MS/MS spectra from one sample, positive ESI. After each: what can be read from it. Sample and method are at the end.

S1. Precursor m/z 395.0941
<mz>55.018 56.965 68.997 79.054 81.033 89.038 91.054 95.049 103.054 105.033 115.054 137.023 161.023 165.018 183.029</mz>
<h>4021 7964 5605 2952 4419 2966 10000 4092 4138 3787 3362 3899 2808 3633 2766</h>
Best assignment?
Likely formula C16H20O10 ([M+Na]+, ion C16H20NaO10+). This scan alone may not settle the call. (p = 0.79).
Assigned peaks: 55.018 C3H3O+; 68.997 C3HO2+; 79.054 C6H7+; 81.033 C5H5O+; 89.038 C7H5+; 91.054 C7H7+; 95.049 C6H7O+; 103.054 C8H7+; 105.033 C7H5O+; 115.054 C9H7+; 137.023 C7H5O3+; 161.023 C9H5O3+; 165.018 C8H5O4+; 183.029 C8H7O5+

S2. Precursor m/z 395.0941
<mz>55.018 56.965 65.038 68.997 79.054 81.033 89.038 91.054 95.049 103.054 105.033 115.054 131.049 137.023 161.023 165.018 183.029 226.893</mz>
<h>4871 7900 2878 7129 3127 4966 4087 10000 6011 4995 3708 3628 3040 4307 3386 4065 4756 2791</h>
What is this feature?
Likely formula C16H20O10 ([M+Na]+, ion C16H20NaO10+). This scan alone may not settle the call. (p = 0.79).
Assigned peaks: 55.018 C3H3O+; 65.038 C5H5+; 68.997 C3HO2+; 79.054 C6H7+; 81.033 C5H5O+; 89.038 C7H5+; 91.054 C7H7+; 95.049 C6H7O+; 103.054 C8H7+; 105.033 C7H5O+; 115.054 C9H7+; 131.049 C9H7O+; 137.023 C7H5O3+; 161.023 C9H5O3+; 165.018 C8H5O4+; 183.029 C8H7O5+

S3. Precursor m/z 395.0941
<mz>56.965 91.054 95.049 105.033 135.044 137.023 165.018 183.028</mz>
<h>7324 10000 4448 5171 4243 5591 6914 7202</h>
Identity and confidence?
Likely formula C16H20O10 ([M+Na]+, ion C16H20NaO10+). This scan alone may not settle the call. (p = 0.79).
Assigned peaks: 91.054 C7H7+; 95.049 C6H7O+; 105.033 C7H5O+; 135.044 C8H7O2+; 137.023 C7H5O3+; 165.018 C8H5O4+; 183.028 C8H7O5+

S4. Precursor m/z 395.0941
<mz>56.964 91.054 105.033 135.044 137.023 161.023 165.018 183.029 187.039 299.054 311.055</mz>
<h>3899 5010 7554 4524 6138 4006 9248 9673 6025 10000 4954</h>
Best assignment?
Likely formula C16H20O10 ([M+Na]+, ion C16H20NaO10+). This scan alone may not settle the call. (p = 0.91).
Assigned peaks: 91.054 C7H7+; 105.033 C7H5O+; 135.044 C8H7O2+; 137.023 C7H5O3+; 161.023 C9H5O3+; 165.018 C8H5O4+; 183.029 C8H7O5+; 187.039 C11H7O3+; 299.054 C16H11O6+ (loss of H9NaO4)
Chance of each structure for C16H20O10 [M+Na]+: O=C(OCC(O)COC1OC(C(=O)O)C(O)C(O)C1O)c1ccccc1: 0.46; other: 0.54

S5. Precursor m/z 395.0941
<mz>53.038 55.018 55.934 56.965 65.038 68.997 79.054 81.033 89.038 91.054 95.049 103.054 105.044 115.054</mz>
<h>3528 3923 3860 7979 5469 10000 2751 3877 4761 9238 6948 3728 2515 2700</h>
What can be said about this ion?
Likely formula C16H20O10 ([M+Na]+, ion C16H20NaO10+). This scan alone may not settle the call. (p = 0.79).
Assigned peaks: 53.038 C4H5+; 55.018 C3H3O+; 65.038 C5H5+; 68.997 C3HO2+; 79.054 C6H7+; 81.033 C5H5O+; 89.038 C7H5+; 91.054 C7H7+; 95.049 C6H7O+; 103.054 C8H7+; 115.054 C9H7+

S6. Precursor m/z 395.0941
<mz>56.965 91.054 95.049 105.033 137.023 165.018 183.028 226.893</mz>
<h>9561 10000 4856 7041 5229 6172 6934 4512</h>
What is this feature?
Likely formula C16H20O10 ([M+Na]+, ion C16H20NaO10+). This scan alone may not settle the call. (p = 0.79).
Assigned peaks: 91.054 C7H7+; 95.049 C6H7O+; 105.033 C7H5O+; 137.023 C7H5O3+; 165.018 C8H5O4+; 183.028 C8H7O5+

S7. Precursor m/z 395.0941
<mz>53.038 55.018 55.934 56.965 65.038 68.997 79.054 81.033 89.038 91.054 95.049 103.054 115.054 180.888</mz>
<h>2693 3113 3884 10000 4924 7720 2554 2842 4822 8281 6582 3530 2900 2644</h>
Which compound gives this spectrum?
Likely formula C16H20O10 ([M+Na]+, ion C16H20NaO10+). This scan alone may not settle the call. (p = 0.79).
Assigned peaks: 53.038 C4H5+; 55.018 C3H3O+; 65.038 C5H5+; 68.997 C3HO2+; 79.054 C6H7+; 81.033 C5H5O+; 89.038 C7H5+; 91.054 C7H7+; 95.049 C6H7O+; 103.054 C8H7+; 115.054 C9H7+

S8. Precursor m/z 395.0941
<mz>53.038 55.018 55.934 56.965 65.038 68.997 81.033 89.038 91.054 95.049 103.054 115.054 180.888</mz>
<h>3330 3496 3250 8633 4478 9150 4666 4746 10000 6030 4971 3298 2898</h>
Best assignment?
Likely formula C16H20O10 ([M+Na]+, ion C16H20NaO10+). This scan alone may not settle the call. (p = 0.79).
Assigned peaks: 53.038 C4H5+; 55.018 C3H3O+; 65.038 C5H5+; 68.997 C3HO2+; 81.033 C5H5O+; 89.038 C7H5+; 91.054 C7H7+; 95.049 C6H7O+; 103.054 C8H7+; 115.054 C9H7+

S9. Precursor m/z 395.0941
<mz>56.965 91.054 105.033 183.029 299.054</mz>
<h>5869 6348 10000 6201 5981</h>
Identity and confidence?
Likely formula C16H20O10 ([M+Na]+, ion C16H20NaO10+). This scan alone may not settle the call. (p = 0.91).
Assigned peaks: 91.054 C7H7+; 105.033 C7H5O+; 183.029 C8H7O5+; 299.054 C16H11O6+ (loss of H9NaO4)
Chance of each structure for C16H20O10 [M+Na]+: O=C(OCC(O)COC1OC(C(=O)O)C(O)C(O)C1O)c1ccccc1: 0.46; other: 0.54

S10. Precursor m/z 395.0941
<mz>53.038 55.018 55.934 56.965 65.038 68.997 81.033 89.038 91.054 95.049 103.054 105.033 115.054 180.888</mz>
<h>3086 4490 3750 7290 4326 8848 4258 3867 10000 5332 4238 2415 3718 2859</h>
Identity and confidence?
Likely formula C16H20O10 ([M+Na]+, ion C16H20NaO10+). This scan alone may not settle the call. (p = 0.79).
Assigned peaks: 53.038 C4H5+; 55.018 C3H3O+; 65.038 C5H5+; 68.997 C3HO2+; 81.033 C5H5O+; 89.038 C7H5+; 91.054 C7H7+; 95.049 C6H7O+; 103.054 C8H7+; 105.033 C7H5O+; 115.054 C9H7+

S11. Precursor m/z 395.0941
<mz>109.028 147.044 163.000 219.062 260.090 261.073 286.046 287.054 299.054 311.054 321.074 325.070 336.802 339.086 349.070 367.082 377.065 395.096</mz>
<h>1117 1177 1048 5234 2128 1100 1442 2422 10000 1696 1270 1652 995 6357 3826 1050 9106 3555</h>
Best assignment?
Likely formula C16H20O10 ([M+Na]+, ion C16H20NaO10+).

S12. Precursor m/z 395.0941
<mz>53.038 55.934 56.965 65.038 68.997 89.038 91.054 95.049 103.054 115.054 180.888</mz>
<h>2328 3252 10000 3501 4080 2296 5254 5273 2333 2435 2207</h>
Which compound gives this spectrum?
Likely formula C16H20O10 ([M+Na]+, ion C16H20NaO10+). This scan alone may not settle the call. (p = 0.79).
Assigned peaks: 53.038 C4H5+; 65.038 C5H5+; 68.997 C3HO2+; 89.038 C7H5+; 91.054 C7H7+; 95.049 C6H7O+; 103.054 C8H7+; 115.054 C9H7+

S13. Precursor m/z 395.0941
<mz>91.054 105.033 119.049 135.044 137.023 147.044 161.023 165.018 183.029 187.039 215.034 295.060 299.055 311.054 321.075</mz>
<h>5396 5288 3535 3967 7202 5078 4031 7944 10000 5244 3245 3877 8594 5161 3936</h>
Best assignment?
Likely formula C16H20O10 ([M+Na]+, ion C16H20NaO10+). This scan alone may not settle the call. (p = 0.91).
Assigned peaks: 91.054 C7H7+; 105.033 C7H5O+; 119.049 C8H7O+; 135.044 C8H7O2+; 137.023 C7H5O3+; 147.044 C9H7O2+; 161.023 C9H5O3+; 165.018 C8H5O4+; 183.029 C8H7O5+; 187.039 C11H7O3+; 215.034 C12H7O4+; 299.055 C16H11O6+ (loss of H9NaO4)
Chance of each structure for C16H20O10 [M+Na]+: O=C(OCC(O)COC1OC(C(=O)O)C(O)C(O)C1O)c1ccccc1: 0.46; other: 0.54

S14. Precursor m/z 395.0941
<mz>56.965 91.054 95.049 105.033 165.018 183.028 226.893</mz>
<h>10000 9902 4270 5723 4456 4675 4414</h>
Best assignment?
Likely formula C16H20O10 ([M+Na]+, ion C16H20NaO10+). Likely class: Organooxygen compounds. This scan alone may not settle the call. (p = 0.79).
Assigned peaks: 91.054 C7H7+; 95.049 C6H7O+; 105.033 C7H5O+; 165.018 C8H5O4+; 183.028 C8H7O5+

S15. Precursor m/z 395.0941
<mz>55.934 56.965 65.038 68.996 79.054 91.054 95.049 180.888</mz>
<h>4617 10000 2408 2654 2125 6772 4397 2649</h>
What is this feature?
Likely formula C16H20O10 ([M+Na]+, ion C16H20NaO10+). Likely class: Organooxygen compounds. This scan alone may not settle the call. (p = 0.79).
Assigned peaks: 65.038 C5H5+; 68.996 C3HO2+; 79.054 C6H7+; 91.054 C7H7+; 95.049 C6H7O+

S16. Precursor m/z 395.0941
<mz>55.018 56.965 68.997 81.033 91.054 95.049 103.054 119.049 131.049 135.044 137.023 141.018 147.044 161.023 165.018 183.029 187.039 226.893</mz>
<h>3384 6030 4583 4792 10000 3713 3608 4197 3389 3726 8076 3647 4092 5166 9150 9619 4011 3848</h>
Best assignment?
Likely formula C16H20O10 ([M+Na]+, ion C16H20NaO10+). This scan alone may not settle the call. (p = 0.79).
Assigned peaks: 55.018 C3H3O+; 68.997 C3HO2+; 81.033 C5H5O+; 91.054 C7H7+; 95.049 C6H7O+; 103.054 C8H7+; 119.049 C8H7O+; 131.049 C9H7O+; 135.044 C8H7O2+; 137.023 C7H5O3+; 141.018 C6H5O4+; 147.044 C9H7O2+; 161.023 C9H5O3+; 165.018 C8H5O4+; 183.029 C8H7O5+; 187.039 C11H7O3+

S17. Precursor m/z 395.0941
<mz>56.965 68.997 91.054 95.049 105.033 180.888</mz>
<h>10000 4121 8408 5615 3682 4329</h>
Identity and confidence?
Likely formula C16H20O10 ([M+Na]+, ion C16H20NaO10+). Likely class: Organooxygen compounds. This scan alone may not settle the call. (p = 0.79).
Assigned peaks: 68.997 C3HO2+; 91.054 C7H7+; 95.049 C6H7O+; 105.033 C7H5O+

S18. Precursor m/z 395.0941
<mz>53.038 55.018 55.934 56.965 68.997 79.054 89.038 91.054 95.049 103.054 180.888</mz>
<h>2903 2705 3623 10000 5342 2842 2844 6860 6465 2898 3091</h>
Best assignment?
Likely formula C16H20O10 ([M+Na]+, ion C16H20NaO10+). This scan alone may not settle the call. (p = 0.79).
Assigned peaks: 53.038 C4H5+; 55.018 C3H3O+; 68.997 C3HO2+; 79.054 C6H7+; 89.038 C7H5+; 91.054 C7H7+; 95.049 C6H7O+; 103.054 C8H7+

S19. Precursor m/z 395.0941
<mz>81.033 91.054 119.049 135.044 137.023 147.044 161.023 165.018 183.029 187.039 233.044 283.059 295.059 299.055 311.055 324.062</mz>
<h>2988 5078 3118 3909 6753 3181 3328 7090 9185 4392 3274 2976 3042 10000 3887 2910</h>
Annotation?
Likely formula C16H20O10 ([M+Na]+, ion C16H20NaO10+). This scan alone may not settle the call. (p = 0.91).
Assigned peaks: 81.033 C5H5O+; 91.054 C7H7+; 119.049 C8H7O+; 135.044 C8H7O2+; 137.023 C7H5O3+; 147.044 C9H7O2+; 161.023 C9H5O3+; 165.018 C8H5O4+; 183.029 C8H7O5+; 187.039 C11H7O3+; 233.044 C12H9O5+; 299.055 C16H11O6+ (loss of H9NaO4)
Chance of each structure for C16H20O10 [M+Na]+: O=C(OCC(O)COC1OC(C(=O)O)C(O)C(O)C1O)c1ccccc1: 0.46; other: 0.54

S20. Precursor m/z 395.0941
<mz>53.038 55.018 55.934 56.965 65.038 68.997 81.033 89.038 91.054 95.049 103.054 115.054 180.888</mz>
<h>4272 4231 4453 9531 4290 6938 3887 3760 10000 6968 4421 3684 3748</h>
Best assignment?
Likely formula C16H20O10 ([M+Na]+, ion C16H20NaO10+). This scan alone may not settle the call. (p = 0.79).
Assigned peaks: 53.038 C4H5+; 55.018 C3H3O+; 65.038 C5H5+; 68.997 C3HO2+; 81.033 C5H5O+; 89.038 C7H5+; 91.054 C7H7+; 95.049 C6H7O+; 103.054 C8H7+; 115.054 C9H7+

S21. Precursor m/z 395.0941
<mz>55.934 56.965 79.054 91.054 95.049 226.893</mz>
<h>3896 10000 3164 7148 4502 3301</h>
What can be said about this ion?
Best ion formula, uncertain: C16H20NaO10+. This scan alone may not settle the call. Much of the strong signal is not assigned to this ion.

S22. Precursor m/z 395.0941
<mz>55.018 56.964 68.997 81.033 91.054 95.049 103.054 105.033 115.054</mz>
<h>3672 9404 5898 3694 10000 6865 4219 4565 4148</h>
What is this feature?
Likely formula C16H20O10 ([M+Na]+, ion C16H20NaO10+). This scan alone may not settle the call. (p = 0.79).
Assigned peaks: 55.018 C3H3O+; 68.997 C3HO2+; 81.033 C5H5O+; 91.054 C7H7+; 95.049 C6H7O+; 103.054 C8H7+; 105.033 C7H5O+; 115.054 C9H7+

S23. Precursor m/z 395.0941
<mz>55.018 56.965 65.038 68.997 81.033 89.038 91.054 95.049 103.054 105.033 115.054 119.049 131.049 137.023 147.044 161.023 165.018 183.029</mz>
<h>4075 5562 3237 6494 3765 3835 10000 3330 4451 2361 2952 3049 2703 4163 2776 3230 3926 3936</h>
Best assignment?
Likely formula C16H20O10 ([M+Na]+, ion C16H20NaO10+). Likely class: Organooxygen compounds. This scan alone may not settle the call. (p = 0.79).
Assigned peaks: 55.018 C3H3O+; 65.038 C5H5+; 68.997 C3HO2+; 81.033 C5H5O+; 89.038 C7H5+; 91.054 C7H7+; 95.049 C6H7O+; 103.054 C8H7+; 105.033 C7H5O+; 115.054 C9H7+; 119.049 C8H7O+; 131.049 C9H7O+; 137.023 C7H5O3+; 147.044 C9H7O2+; 161.023 C9H5O3+; 165.018 C8H5O4+; 183.029 C8H7O5+

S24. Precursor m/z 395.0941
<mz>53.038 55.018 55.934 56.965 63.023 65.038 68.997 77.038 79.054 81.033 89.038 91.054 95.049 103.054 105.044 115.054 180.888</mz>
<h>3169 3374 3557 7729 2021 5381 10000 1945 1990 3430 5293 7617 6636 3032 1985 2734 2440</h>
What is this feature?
Likely formula C16H20O10 ([M+Na]+, ion C16H20NaO10+). Likely class: Organooxygen compounds. This scan alone may not settle the call. (p = 0.79).
Assigned peaks: 53.038 C4H5+; 55.018 C3H3O+; 63.023 C5H3+; 65.038 C5H5+; 68.997 C3HO2+; 77.038 C6H5+; 79.054 C6H7+; 81.033 C5H5O+; 89.038 C7H5+; 91.054 C7H7+; 95.049 C6H7O+; 103.054 C8H7+; 115.054 C9H7+

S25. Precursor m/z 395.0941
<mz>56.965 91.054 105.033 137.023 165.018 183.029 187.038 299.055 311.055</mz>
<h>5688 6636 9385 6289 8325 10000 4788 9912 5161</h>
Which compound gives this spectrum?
Likely formula C16H20O10 ([M+Na]+, ion C16H20NaO10+). This scan alone may not settle the call. (p = 0.91).
Assigned peaks: 91.054 C7H7+; 105.033 C7H5O+; 137.023 C7H5O3+; 165.018 C8H5O4+; 183.029 C8H7O5+; 187.038 C11H7O3+; 299.055 C16H11O6+ (loss of H9NaO4)
Chance of each structure for C16H20O10 [M+Na]+: O=C(OCC(O)COC1OC(C(=O)O)C(O)C(O)C1O)c1ccccc1: 0.46; other: 0.54
